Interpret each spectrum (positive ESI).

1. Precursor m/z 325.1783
138.9783 21 C2H4O5P+
156.9863 54
209.1305 12 C9H22O3P+
213.0538 100 C6H14O6P+
269.0874 22
269.1180 70 C10H22O6P+
307.2811 12
323.1711 14
323.1927 13
325.1815 62 C14H30O6P+ (precursor)
ID: Ion formula probably C14H30O6P+. A better scan would help confirm this. Confidence 0.81. Observed at 5.9 min.
Candidates for C14H29O6P [M+H]+, with the chance of each: butyl dibutoxyphosphorylmethyl carbonate, CCCCOC(=O)OCP(=O)(OCCCC)OCCCC, p=15% | none of these, p=85%

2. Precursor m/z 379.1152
105.0331 13 C7H5O+
163.0768 100 C10H11O2+
164.0750 14
379.1125 82 C20H20NaO6+ (precursor)
ID: Ion formula probably C20H20NaO6+. A better scan would help confirm this. Confidence 0.77. Observed at 6.0 min.

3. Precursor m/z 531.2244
105.0337 38 C7H5O+
149.0607 27 C9H9O2+
163.0753 100 C10H11O2+
164.0775 11
351.1442 22 C18H23O7+
362.1278 89
363.1314 10
399.1104 23 C21H19O8+
503.1365 37
521.1539 13
ID: Ion formula probably C28H35O10+. Confidence 0.58. Observed at 6.1 min.

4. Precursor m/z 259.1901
101.0575 12
111.0406 20
119.0872 7 C9H11+
129.0548 43 C6H9O3+
147.0539 6
185.1188 100 C10H17O3+ (piece *C(=O)CCCCC(=O)OCCCC)
203.1301 14 C10H19O4+ (piece *OC(=O)CCCCC(=O)OCCCC)
203.1770 5
204.1286 7
259.1905 15 C14H27O4+ (precursor)
ID: Likely dibutyladipate, CCCCOC(=O)CCCCC(=O)OCCCC (C14H26O4, [M+H]+). A better scan would help confirm this. Confidence 0.72. Observed at 6.2 min.
Candidates for C14H26O4 [M+H]+, with the chance of each: dibutyladipate, CCCCOC(=O)CCCCC(=O)OCCCC, p=72% | Diisobutyl adipate, CC(C)COC(=O)CCCCC(=O)OCC(C)C, p=6% | none of these, p=22%

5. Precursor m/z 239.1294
97.0943 7
105.0280 9
117.0877 17
127.1167 8
133.0703 6
137.0747 7
163.0341 7
163.0742 100 C10H11O2+
164.0769 17
165.0549 7 C9H9O3+
ID: C13H19O4+; most likely C13H18O4 as [M+H]+. No structure assigned. A better scan would help confirm this. Confidence 0.89. Observed at 6.3 min.
Candidates for C13H18O4 [M+H]+, with the chance of each: 1-(2-hydroxypropoxy)propan-2-yl benzoate, CC(O)COCC(C)OC(=O)c1ccccc1, p=29% | 3-(3-hydroxypropoxy)propyl benzoate, O=C(OCCCOCCCO)c1ccccc1, p=10% | 2-(2-hydroxypropoxy)propyl benzoate, CC(O)COC(C)COC(=O)c1ccccc1, p=5% | 1-(1-hydroxypropan-2-yloxy)propan-2-yl benzoate, CC(CO)OCC(C)OC(=O)c1ccccc1, p=5% | 2-(1-hydroxypropan-2-yloxy)propyl benzoate, CC(CO)OC(C)COC(=O)c1ccccc1, p=3% | none of these, p=48%

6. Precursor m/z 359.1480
105.0131 4
105.0330 16 C7H5O+
121.0240 7
163.0352 4
163.0767 100 C10H11O2+
164.0447 3
164.0793 19
165.1237 3
179.0707 66 C10H11O3+
301.1320 3
ID: C20H23O6+; most likely C20H22O6 as [M+H]+. No structure assigned. A better scan would help confirm this. Confidence 0.75. Observed at 6.3 min.

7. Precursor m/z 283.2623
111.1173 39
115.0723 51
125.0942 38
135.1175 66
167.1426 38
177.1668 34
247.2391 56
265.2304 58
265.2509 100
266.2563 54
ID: Ion formula C18H35O2+; adduct and structure open. Much of the strong signal is not assigned to this ion. Observed at 6.4 min.

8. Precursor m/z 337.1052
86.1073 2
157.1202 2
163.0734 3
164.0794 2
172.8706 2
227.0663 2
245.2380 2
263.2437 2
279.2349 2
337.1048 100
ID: Ion formula C18H18NaO5+; adduct and structure open. Another ion of the same compound would help confirm this. Observed at 6.6 min.

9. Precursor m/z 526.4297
89.0584 9
133.0858 17
177.1116 17
315.2808 8
327.2062 13
465.3848 10
509.4020 65 C27H57O8+
510.4102 22
511.4149 7
526.4309 100 C27H60NO8+ (precursor)
ID: Ion formula probably C27H60NO8+. Another ion of the same compound would help confirm this. Confidence 0.75. Observed at 6.7 min.

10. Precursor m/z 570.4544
89.0587 5 C4H9O2+
133.0870 19 C6H13O3+
163.0746 13 C10H11O2+
177.1105 11 C8H17O4+
221.1316 5 C17H17+
371.2276 5 C16H35O9+
509.4006 4 C27H57O8+
553.4288 41 C29H61O9+
554.4300 13
570.4528 100 C29H64NO9+ (precursor)
ID: Ion formula probably C29H64NO9+. Another ion of the same compound would help confirm this. Confidence 0.76. Observed at 6.8 min.

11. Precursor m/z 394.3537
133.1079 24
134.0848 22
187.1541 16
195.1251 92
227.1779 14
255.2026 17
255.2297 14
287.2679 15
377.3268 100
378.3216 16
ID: Ion formula C21H48NO5+; adduct and structure open. A better scan would help confirm this. Observed at 6.9 min.

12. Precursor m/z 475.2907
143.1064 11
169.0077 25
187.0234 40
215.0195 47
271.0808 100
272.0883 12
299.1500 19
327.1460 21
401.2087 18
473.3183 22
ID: Ion formula C24H43O9+; adduct and structure open. A better scan would help confirm this. Much of the strong signal is not assigned to this ion. Observed at 7.0 min.

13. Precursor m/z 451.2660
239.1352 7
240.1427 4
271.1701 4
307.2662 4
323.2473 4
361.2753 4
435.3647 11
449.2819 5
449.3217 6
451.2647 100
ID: Ion formula C23H40NaO7+; adduct and structure open. Another ion of the same compound would help confirm this. Observed at 7.1 min.

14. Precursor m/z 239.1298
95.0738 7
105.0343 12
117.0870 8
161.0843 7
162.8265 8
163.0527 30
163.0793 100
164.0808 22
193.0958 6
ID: Ion formula probably C13H19O4+. A better scan would help confirm this. Much of the strong signal is not assigned to this ion. Observed at 7.2 min.

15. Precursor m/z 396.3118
83.0856 12 C6H11+
95.0887 16
97.1058 11
139.0774 10
140.0709 16 C7H10NO2+
175.1109 11 C12H15O+
189.1315 10
378.3043 100 C23H40NO3+
379.2685 17
396.3123 41 C23H42NO4+ (precursor)
ID: Ion formula probably C23H42NO4+. Confidence 0.60. Observed at 7.2 min.

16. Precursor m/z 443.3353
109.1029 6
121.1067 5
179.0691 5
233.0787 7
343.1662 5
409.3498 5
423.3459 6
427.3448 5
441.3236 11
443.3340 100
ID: Precursor loses H2S to 409.3498. Fragments with one fitting formula: 109.1029 C8H13+. Formula: undetermined. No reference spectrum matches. Observed at 7.3 min.

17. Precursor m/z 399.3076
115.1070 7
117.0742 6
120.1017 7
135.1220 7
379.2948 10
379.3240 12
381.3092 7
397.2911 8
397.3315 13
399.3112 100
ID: Fragments with one fitting formula: 120.1017 C5H14NO2+. Formula: undetermined. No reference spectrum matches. Observed at 7.3 min.

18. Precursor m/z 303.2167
85.1004 20 C6H13+
89.0241 59 C3H5O3+
107.0563 15
145.0862 100 C7H13O3+
146.0893 19
191.0909 14 C8H15O5+
198.1960 15
245.1792 12
247.1534 13 C12H23O5+
285.1758 14
ID: Tentatively dibutyl 2-butoxybutanedioate, CCCCOC(=O)CC(OCCCC)C(=O)OCCCC (C16H30O5, [M+H]+). A better scan would help confirm this. Confidence 0.65. Observed at 7.3 min.
Candidates for C16H30O5 [M+H]+, with the chance of each: dibutyl 2-butoxybutanedioate, CCCCOC(=O)CC(OCCCC)C(=O)OCCCC, p=65% | none of these, p=35%

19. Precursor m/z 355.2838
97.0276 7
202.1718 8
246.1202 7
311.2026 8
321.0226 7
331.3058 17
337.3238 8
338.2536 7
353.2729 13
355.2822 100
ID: Ion formula probably C21H39O4+. A better scan would help confirm this. Observed at 7.4 min.

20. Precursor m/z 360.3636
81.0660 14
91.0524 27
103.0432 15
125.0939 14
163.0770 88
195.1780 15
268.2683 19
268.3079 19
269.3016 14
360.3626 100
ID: Ion formula C25H46N+; adduct and structure open. A better scan would help confirm this. Much of the strong signal is not assigned to this ion. Observed at 7.4 min.

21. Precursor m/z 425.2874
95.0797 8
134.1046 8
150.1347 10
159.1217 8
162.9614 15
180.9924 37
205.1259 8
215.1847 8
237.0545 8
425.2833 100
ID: Formula: undetermined. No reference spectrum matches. Observed at 7.4 min.

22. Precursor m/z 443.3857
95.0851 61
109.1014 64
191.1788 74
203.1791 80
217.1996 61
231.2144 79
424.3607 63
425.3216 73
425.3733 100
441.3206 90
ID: Ion formula probably C30H51O2+. Observed at 7.5 min.

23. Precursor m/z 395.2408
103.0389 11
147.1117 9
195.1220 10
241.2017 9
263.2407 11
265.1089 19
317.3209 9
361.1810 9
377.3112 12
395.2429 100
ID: Fragments with one fitting formula: 147.1117 C6H15N2O2+, 103.0389 C4H7O3+. Formula: undetermined. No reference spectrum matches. Observed at 7.5 min.

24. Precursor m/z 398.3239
111.1150 8
169.0191 8
293.3066 8
299.2664 8
350.3058 8 C22H40NO2+
362.3031 8 C23H40NO2+
380.2604 19
380.3197 100 C23H42NO3+
381.3193 28
396.3650 16
ID: Ion formula probably C23H44NO4+. Confidence 0.58. Observed at 7.6 min.

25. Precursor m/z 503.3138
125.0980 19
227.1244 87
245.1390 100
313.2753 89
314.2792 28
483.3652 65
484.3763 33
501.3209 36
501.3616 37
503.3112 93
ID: Fragments with one fitting formula: 125.0980 C8H13O+. Formula: undetermined. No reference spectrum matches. Observed at 7.8 min.

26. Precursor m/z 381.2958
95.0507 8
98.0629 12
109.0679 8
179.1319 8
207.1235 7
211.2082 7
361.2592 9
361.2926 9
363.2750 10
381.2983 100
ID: Ion formula probably C21H42NaO4+. Another ion of the same compound would help confirm this. Observed at 7.8 min.

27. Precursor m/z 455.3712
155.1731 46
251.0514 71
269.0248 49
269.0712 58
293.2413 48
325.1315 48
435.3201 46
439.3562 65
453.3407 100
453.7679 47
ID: Ion formula probably C27H51O5+. Another ion of the same compound would help confirm this. Much of the strong signal is not assigned to this ion. Observed at 7.8 min.

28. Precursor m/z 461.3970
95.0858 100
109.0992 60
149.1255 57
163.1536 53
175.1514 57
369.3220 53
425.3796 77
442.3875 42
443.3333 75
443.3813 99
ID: Ion formula probably C30H53O3+. Much of the strong signal is not assigned to this ion. Observed at 7.8 min.

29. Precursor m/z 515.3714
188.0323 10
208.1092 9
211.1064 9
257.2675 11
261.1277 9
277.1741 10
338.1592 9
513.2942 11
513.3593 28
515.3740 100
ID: Ion formula probably C32H51O5+. A better scan would help confirm this. Observed at 7.8 min.

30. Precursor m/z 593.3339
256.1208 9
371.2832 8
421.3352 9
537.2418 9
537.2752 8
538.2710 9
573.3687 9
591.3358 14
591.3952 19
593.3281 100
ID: Precursor loses C4H8 to 537.2752. Formula: undetermined. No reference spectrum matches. Observed at 7.9 min.

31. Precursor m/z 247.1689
124.0877 100 C6H10N3+
149.0934 18
206.1422 39 C10H16N5+
212.1301 24
247.1670 33 C12H19N6+ (precursor)
ID: Ion formula probably C12H19N6+. A better scan would help confirm this. Confidence 0.82. Observed at 7.9 min.

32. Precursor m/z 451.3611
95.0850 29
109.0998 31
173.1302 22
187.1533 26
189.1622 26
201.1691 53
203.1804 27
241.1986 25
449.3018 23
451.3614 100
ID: Ion formula probably C31H47O2+. A better scan would help confirm this. Much of the strong signal is not assigned to this ion. Observed at 8.0 min.

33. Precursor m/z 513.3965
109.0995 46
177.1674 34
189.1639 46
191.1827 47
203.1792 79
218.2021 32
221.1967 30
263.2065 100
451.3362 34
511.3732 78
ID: Ion formula C33H53O4+; adduct and structure open. A better scan would help confirm this. Much of the strong signal is not assigned to this ion. Observed at 8.1 min.

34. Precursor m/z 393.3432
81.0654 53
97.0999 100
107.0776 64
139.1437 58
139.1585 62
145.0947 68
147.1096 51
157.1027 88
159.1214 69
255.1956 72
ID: Fragments with one fitting formula: 97.0999 C7H13+. Formula: undetermined. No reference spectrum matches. Observed at 8.1 min.

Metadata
Organism: Homo sapiens
Mass spectrometer: maXis
Study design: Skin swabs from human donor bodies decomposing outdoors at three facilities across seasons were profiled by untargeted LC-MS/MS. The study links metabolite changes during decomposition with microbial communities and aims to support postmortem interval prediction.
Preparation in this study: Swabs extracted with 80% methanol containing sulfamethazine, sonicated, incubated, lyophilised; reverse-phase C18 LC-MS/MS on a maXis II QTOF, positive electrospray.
Clinical group: deceased
Material: skin swab
Extract: 80% methanol
Method: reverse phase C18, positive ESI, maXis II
Treatment: decomposition of donor body outdoors
Dataset: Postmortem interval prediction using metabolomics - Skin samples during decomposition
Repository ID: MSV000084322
